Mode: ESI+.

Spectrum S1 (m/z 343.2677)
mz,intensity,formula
343.266,20,precursor
325.256,100,C20H37OS+
287.204,11,C16H31O2S+
118.032,23,
109.101,13,C8H13+
95.086,17,C7H11+
95.016,52,C2H7O2S+
83.086,9,C6H11+
81.070,13,C6H9+
77.006,8,C2H5OS+
Call: Likely formula C20H38O2S ([M+H]+, ion C20H39O2S+). Estimated probability 0.74. Observed at 16.3 min.
Possible structures for C20H38O2S [M+H]+ (probability): CCCCCC=CCC=CCCCCCCCCS(=O)CCO (in silico): 0.18; other: 0.82

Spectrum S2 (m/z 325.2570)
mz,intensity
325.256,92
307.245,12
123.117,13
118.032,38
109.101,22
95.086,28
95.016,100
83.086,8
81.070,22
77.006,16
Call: Tentative composition C20H37OS+. Another ion of the same compound would help confirm this. Observed at 16.3 min.

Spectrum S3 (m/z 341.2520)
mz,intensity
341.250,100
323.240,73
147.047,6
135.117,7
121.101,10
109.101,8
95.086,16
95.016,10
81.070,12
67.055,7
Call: Small ions: 135.117 C10H15+, 121.101 C9H13+, 109.101 C8H13+, 95.086 C7H11+, 81.070 C6H9+, 67.055 C5H7+. Candidate ion formulas, none certain: C20H37O2S+ (score 0.39, explains 92%). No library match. Observed at 16.3 min.

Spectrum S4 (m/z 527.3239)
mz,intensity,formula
365.268,23,C22H37O4+
349.273,5,C22H37O3+
347.258,100,C22H35O3+
329.247,9,C22H33O2+
307.227,6,C19H31O3+
305.211,7,C19H29O3+
291.195,22,C18H27O3+
127.039,6,C6H7O3+
85.065,8,C5H9O+
85.029,8,C4H5O2+
Call: Tentative composition C28H47O9+. Estimated probability 0.57. Observed at 16.4 min.

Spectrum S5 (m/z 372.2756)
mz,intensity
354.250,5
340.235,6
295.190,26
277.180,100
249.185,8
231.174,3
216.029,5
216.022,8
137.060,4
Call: Candidate ion formulas, none certain: C20H38NO5+ (score 0.57, explains 48%). Assuming C20H38NO5+: fragment formulas: 295.190 C17H27O4+, 277.180 C17H25O3+, 137.060 C8H9O2+. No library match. Observed at 16.4 min.

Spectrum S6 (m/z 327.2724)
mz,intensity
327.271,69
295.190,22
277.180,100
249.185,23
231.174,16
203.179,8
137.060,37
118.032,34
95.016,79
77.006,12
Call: No confident formula. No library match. Observed at 16.4 min.

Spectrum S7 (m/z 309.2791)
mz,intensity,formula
291.268,83,C20H35O+
277.180,100,
273.257,53,C20H33+
263.273,43,C19H35+
137.132,49,C10H17+
137.060,99,
123.117,85,C9H15+
111.117,44,C8H15+
109.101,67,C8H13+
95.086,68,C7H11+
Call: The ion is C20H37O2+. Estimated probability 1.00. Observed at 16.5 min.

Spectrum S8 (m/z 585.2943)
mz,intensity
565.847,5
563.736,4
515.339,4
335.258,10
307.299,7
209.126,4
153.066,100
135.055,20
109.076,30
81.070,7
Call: Small ions: 109.076 C6H9N2+, 81.070 C6H9+. No confident formula. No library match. Observed at 16.5 min.

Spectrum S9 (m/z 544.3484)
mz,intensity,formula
484.082,10,
405.750,9,
405.734,10,
389.269,8,
365.268,60,C22H37O4+
349.273,95,C22H37O3+
347.258,100,C22H35O3+
307.227,48,C19H31O3+
293.211,29,C18H29O3+
85.065,38,C5H9O+
Call: Tentative composition C28H50NO9+. Estimated probability 0.81. Observed at 16.5 min.
Possible structures for C28H46O9 [M+NH4]+ (probability): CCCCCCCCCCCCCCCc1cc(OC2OC(CO)C(O)C(O)C2O)cc(O)c1C(=O)O: 0.31; Satosporin B, CC1CC(C)C2C(C1)C(=O)C(C)C1C(C)CC(C)C(C(C)OC3OC(CO)C(O)C(O)C3O)OC(=O)C12: 0.05; other: 0.64

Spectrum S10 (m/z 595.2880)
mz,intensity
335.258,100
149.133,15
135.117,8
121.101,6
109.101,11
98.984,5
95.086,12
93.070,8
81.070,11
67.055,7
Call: Small ions: 149.133 C11H17+, 135.117 C10H15+, 121.101 C9H13+, 109.101 C8H13+, 95.086 C7H11+, 93.070 C7H9+, 81.070 C6H9+, 67.055 C5H7+. No confident formula. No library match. Observed at 16.6 min.

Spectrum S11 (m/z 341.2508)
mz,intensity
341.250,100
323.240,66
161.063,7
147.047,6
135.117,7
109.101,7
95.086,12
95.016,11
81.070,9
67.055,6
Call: Mass differences fit H2O to 323.240. Candidate ion formulas, none certain: C20H37O2S+ (score 0.60, explains 88%). Assuming C20H37O2S+: assigned ions: 323.240 C20H35OS+, 161.063 C7H13O2S+, 147.047 C6H11O2S+, 135.117 C10H15+, 109.101 C8H13+, 95.086 C7H11+, 95.016 C2H7O2S+, 81.070 C6H9+, 67.055 C5H7+. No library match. Observed at 16.6 min.

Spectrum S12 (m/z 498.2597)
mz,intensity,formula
498.259,9,precursor
455.216,100,C21H37NaO7P+
437.206,17,C21H35NaO6P+
375.250,2,
357.240,8,C21H34NaO3+
335.258,26,
195.003,6,C3H9NaO6P+
164.008,18,C2H8NNaO4P+
145.998,4,
120.966,16,
Call: Tentatively the lipid LPE 18:3 (C23H42NO7P, [M+Na]+). Estimated probability 0.63. Observed at 16.6 min.

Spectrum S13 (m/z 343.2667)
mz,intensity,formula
343.266,28,precursor
325.256,100,C20H37OS+
287.204,13,C16H31O2S+
118.032,27,
109.101,16,C8H13+
95.086,24,C7H11+
95.016,64,C2H7O2S+
83.086,12,C6H11+
81.070,18,C6H9+
77.006,11,C2H5OS+
Call: Likely formula C20H38O2S ([M+H]+, ion C20H39O2S+). Estimated probability 0.74. Observed at 16.6 min.
Possible structures for C20H38O2S [M+H]+ (probability): CCCCCC=CCC=CCCCCCCCCS(=O)CCO (in silico): 0.18; other: 0.82

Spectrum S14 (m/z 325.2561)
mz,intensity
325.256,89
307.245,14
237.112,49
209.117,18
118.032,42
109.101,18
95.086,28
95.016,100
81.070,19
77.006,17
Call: Tentative composition C20H37OS+. Another ion of the same compound would help confirm this. Observed at 16.6 min.

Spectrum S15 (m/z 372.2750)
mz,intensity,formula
295.190,20,C17H27O4+
277.180,100,C17H25O3+
269.267,74,
268.263,20,C17H34NO+
249.185,6,
231.174,5,
215.276,30,
137.060,4,
85.029,7,C4H5O2+
Call: Tentative composition C20H38NO5+. Estimated probability 0.75. Observed at 16.7 min.

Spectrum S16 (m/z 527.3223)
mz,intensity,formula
365.268,100,C22H37O4+
349.273,35,C22H37O3+
347.258,89,C22H35O3+
307.227,9,C19H31O3+
293.211,32,C18H29O3+
291.195,13,C18H27O3+
145.050,7,C6H9O4+
127.039,10,C6H7O3+
85.065,15,C5H9O+
85.029,13,C4H5O2+
Call: Tentative composition C28H47O9+. Estimated probability 0.57. Observed at 16.7 min.

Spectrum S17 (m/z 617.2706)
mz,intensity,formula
617.270,26,precursor
599.354,17,
525.357,7,
455.216,6,C21H37NaO7P+
437.206,22,C21H35NaO6P+
335.258,37,
283.019,100,C6H13NaO9P+
265.008,11,C6H11NaO8P+
221.153,5,C14H21O2+
217.002,25,
Call: Probably LPI 18:3, C27H47O12P, as [M+Na]+. Estimated probability 0.77. Observed at 16.7 min.

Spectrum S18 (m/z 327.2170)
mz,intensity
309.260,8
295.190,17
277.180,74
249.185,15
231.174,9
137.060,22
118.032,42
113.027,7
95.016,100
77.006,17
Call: Tentative composition C18H31O5+. Observed at 16.7 min.

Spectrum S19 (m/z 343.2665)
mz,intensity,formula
343.266,40,precursor
325.256,100,C20H37OS+
240.232,15,
118.032,38,
109.101,25,C8H13+
97.102,21,C7H13+
95.086,37,C7H11+
95.016,84,C2H7O2S+
83.086,19,C6H11+
81.070,25,C6H9+
Call: Likely formula C20H38O2S ([M+H]+, ion C20H39O2S+). Estimated probability 0.74. Observed at 16.8 min.
Possible structures for C20H38O2S [M+H]+ (probability): CCCCCC=CCC=CCCCCCCCCS(=O)CCO (in silico): 0.18; other: 0.82

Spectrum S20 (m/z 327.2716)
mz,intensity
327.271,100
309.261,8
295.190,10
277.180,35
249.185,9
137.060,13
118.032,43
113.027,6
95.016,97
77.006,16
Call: No confident formula. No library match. Observed at 16.8 min.

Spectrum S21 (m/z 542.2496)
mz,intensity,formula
542.248,20,precursor
455.217,100,C21H37NaO7P+
437.206,33,C21H35NaO6P+
375.251,8,C21H36NaO4+
335.258,36,
215.200,6,C13H27O2+
207.998,65,C3H8NNaO6P+
195.003,7,C3H9NaO6P+
176.992,6,C3H7NaO5P+
120.966,17,
Call: Likely formula C24H42NO9P ([M+Na]+, ion C24H42NNaO9P+). Estimated probability 0.99. Observed at 16.8 min.

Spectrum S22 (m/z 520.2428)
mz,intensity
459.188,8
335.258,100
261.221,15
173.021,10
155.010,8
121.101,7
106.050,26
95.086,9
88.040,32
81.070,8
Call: Small ions: 121.101 C9H13+, 106.050 C3H8NO3+, 95.086 C7H11+, 88.040 C3H6NO2+, 81.070 C6H9+. No confident formula. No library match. Observed at 16.8 min.

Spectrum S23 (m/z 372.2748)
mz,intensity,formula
329.120,5,
325.835,4,
295.190,36,C17H27O4+
277.180,100,C17H25O3+
269.267,72,
268.263,17,C17H34NO+
215.274,5,
91.058,4,
89.060,4,
81.070,4,
Call: Likely formula C20H34O5 ([M+NH4]+, ion C20H38NO5+). Estimated probability 0.73. Observed at 16.8 min.

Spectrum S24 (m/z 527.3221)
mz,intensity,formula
407.247,11,
365.268,76,C22H37O4+
365.236,27,
349.273,27,C22H37O3+
347.258,100,C22H35O3+
293.211,24,C18H29O3+
291.196,14,C18H27O3+
216.746,73,
85.065,15,C5H9O+
85.029,19,C4H5O2+
Call: Tentative composition C28H47O9+. Estimated probability 0.57. Observed at 16.8 min.

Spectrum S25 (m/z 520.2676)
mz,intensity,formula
348.253,11,C21H34NO3+
335.258,100,C21H35O3+
261.221,19,C18H29O+
243.211,5,C18H27+
173.021,9,C3H10O6P+
155.010,9,C3H8O5P+
121.101,5,C9H13+
106.050,26,C3H8NO3+
95.086,6,C7H11+
88.040,35,C3H6NO2+
Call: Probably LPS 18:3, C24H42NO9P, as [M+H]+. Estimated probability 0.74. Observed at 16.8 min.

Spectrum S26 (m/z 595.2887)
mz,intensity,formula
335.258,100,C21H35O3+
261.221,18,C18H29O+
215.072,6,C13H11O3+
215.064,24,
215.059,9,
155.010,18,C3H8O5P+
135.117,7,C10H15+
121.101,8,C9H13+
95.086,10,C7H11+
81.070,7,C6H9+
Call: Probably LPI 18:3, C27H47O12P, as [M+H]+. Estimated probability 0.74. Observed at 16.8 min.

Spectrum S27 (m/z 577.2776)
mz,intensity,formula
335.258,58,C21H35O3+
317.063,12,C9H18O10P+
261.221,71,C18H29O+
243.211,26,C18H27+
155.010,100,C3H8O5P+
149.133,16,C11H17+
135.117,16,C10H15+
121.101,16,C9H13+
109.101,11,C8H13+
81.070,16,C6H9+
Call: Tentative composition C27H46O11P+. Estimated probability 0.78. Observed at 16.9 min.

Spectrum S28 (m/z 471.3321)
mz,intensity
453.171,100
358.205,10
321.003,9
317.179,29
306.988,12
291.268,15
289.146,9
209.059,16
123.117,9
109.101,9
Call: Mass differences fit C6H12O6 to 291.268. Small ions: 123.117 C9H15+, 109.101 C8H13+. No confident formula. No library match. Observed at 16.9 min.

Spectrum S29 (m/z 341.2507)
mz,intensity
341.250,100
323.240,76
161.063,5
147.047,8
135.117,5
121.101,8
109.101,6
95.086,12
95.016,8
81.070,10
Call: Mass differences fit H2O to 323.240. Candidate ion formulas, none certain: C20H37O2S+ (score 0.78, explains 96%). Assuming C20H37O2S+: fragment formulas: 323.240 C20H35OS+, 161.063 C7H13O2S+, 147.047 C6H11O2S+, 135.117 C10H15+, 121.101 C9H13+, 109.101 C8H13+, 95.086 C7H11+, 95.016 C2H7O2S+, 81.070 C6H9+. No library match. Observed at 16.9 min.

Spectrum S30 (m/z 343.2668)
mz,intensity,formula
343.266,35,precursor
325.256,100,C20H37OS+
163.112,30,C11H15O+
118.032,41,
109.101,29,C8H13+
97.102,24,C7H13+
95.086,55,C7H11+
95.016,94,C2H7O2S+
83.086,27,C6H11+
81.070,46,C6H9+
Call: Likely formula C20H38O2S ([M+H]+, ion C20H39O2S+). Estimated probability 0.72. Observed at 16.9 min.
Possible structures for C20H38O2S [M+H]+ (probability): CCCCCC=CCC=CCCCCCCCCS(=O)CCO (in silico): 0.18; other: 0.82

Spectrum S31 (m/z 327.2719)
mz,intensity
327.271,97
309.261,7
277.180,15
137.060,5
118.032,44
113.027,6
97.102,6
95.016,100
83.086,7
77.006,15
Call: Small ions: 97.102 C7H13+, 83.086 C6H11+. No confident formula. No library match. Observed at 16.9 min.

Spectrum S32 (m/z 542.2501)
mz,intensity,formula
542.249,23,precursor
455.217,100,C21H37NaO7P+
437.206,33,C21H35NaO6P+
375.251,6,C21H36NaO4+
357.240,6,
335.258,28,
207.998,40,C3H8NNaO6P+
195.003,7,C3H9NaO6P+
176.992,5,C3H7NaO5P+
120.966,14,
Call: Likely formula C24H42NO9P ([M+Na]+, ion C24H42NNaO9P+). Estimated probability 0.99. Observed at 16.9 min.

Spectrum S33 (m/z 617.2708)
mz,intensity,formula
617.270,68,precursor
599.259,6,C27H45NaO11P+
455.218,16,C21H37NaO7P+
437.206,67,C21H35NaO6P+
375.250,11,C21H36NaO4+
335.258,33,
283.019,100,C6H13NaO9P+
265.008,31,C6H11NaO8P+
203.053,8,C6H12NaO6+
176.992,12,C3H7NaO5P+
Call: Probably LPI 18:3, C27H47O12P, as [M+Na]+. Estimated probability 0.80. Observed at 16.9 min.

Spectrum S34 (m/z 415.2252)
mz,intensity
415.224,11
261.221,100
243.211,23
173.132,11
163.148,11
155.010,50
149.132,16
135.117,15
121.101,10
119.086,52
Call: Candidate ion formulas, none certain: C21H36O6P+ (score 0.66, explains 100%); C26H32NaO3+ (score 0.09, explains 100%). The first would be C21H35O6P as [M+H]+. Assuming C21H36O6P+: assigned ions: 261.221 C18H29O+, 243.211 C18H27+, 173.132 C13H17+, 163.148 C12H19+, 155.010 C3H8O5P+, 149.132 C11H17+, 135.117 C10H15+, 121.101 C9H13+, 119.086 C9H11+. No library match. Observed at 17.0 min.

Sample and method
Organism: Euploea core
Acquired on: Q Exactive
Study design: Untargeted metabolomics of a gut segment (midgut, MG1) from the butterfly Euploea core.
Dataset: Euploeacore ECMG1gutsegment untargeted mzxml
Accession: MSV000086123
